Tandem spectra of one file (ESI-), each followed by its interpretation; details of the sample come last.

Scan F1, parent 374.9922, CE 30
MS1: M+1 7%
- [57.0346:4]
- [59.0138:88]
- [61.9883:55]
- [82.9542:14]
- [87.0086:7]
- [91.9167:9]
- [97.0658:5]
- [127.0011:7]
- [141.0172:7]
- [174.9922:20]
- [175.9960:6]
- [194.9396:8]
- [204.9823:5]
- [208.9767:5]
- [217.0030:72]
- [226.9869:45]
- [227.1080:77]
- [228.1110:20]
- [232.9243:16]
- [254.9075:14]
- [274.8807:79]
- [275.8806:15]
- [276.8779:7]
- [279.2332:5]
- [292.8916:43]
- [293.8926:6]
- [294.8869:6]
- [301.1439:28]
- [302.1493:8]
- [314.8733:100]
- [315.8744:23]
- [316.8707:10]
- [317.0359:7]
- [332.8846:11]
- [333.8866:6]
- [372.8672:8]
Small ions: 87.0086 C3H3O3-, 59.0138 C2H3O2-. Formula: undetermined. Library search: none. RT 65 s.

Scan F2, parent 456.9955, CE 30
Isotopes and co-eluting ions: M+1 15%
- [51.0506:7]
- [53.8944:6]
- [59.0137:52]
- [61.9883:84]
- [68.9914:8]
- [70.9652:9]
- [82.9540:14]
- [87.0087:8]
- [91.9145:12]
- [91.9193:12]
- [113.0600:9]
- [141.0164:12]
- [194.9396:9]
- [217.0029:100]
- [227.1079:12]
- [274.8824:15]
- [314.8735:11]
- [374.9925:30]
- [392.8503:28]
Small ions: 87.0087 C3H3O3-, 59.0137 C2H3O2-. Formula: undetermined. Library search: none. RT 65 s.

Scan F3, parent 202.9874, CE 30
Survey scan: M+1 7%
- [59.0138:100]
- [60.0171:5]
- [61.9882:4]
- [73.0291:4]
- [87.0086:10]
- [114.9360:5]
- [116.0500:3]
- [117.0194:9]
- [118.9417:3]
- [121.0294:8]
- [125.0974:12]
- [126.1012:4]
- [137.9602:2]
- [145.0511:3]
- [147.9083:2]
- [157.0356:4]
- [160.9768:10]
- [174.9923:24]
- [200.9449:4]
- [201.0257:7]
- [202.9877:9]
Neutral losses: CO to 174.9923, C2H2O to 160.9768. Small ions: 87.0086 C3H3O3-, 59.0138 C2H3O2-. Candidate ion formulas, none certain: C3H9O6P2-, score 0.25. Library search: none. RT 65 s.

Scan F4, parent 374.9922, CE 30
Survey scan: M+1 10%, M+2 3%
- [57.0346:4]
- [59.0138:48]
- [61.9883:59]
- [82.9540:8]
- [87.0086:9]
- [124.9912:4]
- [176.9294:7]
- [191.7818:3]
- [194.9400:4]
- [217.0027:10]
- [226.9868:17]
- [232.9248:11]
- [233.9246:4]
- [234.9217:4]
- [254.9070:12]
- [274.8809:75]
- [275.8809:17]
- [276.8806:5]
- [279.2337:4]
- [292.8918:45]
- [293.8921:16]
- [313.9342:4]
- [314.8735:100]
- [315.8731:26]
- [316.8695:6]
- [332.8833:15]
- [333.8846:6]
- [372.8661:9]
Small ions: 87.0086 C3H3O3-, 59.0138 C2H3O2-. Formula: undetermined. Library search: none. RT 119 s.

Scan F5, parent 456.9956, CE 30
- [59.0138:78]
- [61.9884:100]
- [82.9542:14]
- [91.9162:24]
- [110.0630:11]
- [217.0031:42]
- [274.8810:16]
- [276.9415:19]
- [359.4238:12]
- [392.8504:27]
Small ions: 59.0138 C2H3O2-. Candidate ion formulas, none certain: C16H11Cl2N4O8-, score 0.09. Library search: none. RT 120 s.

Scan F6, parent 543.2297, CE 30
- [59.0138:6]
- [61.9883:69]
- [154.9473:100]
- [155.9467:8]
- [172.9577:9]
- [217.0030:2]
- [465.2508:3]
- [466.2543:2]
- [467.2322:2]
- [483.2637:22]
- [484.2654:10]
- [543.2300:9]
Small ions: 59.0138 C2H3O2-. Candidate ion formulas, none certain: C25H40N2O7PS-, score 0.08. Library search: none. The spectrum may be mixed. RT 543 s.

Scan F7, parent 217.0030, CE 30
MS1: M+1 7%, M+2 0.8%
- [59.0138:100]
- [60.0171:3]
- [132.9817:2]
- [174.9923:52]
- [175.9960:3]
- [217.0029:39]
Neutral losses: C2H2O to 174.9923. Small ions: 59.0138 C2H3O2-. Formula: undetermined. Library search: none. RT 717 s.

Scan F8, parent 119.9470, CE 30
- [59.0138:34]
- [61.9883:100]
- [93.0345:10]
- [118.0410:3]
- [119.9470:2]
Formula: undetermined. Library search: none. RT 731 s.

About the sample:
Acquired on: Thermo Q Exactive Orbitrap
Run details: run type: blank
Title: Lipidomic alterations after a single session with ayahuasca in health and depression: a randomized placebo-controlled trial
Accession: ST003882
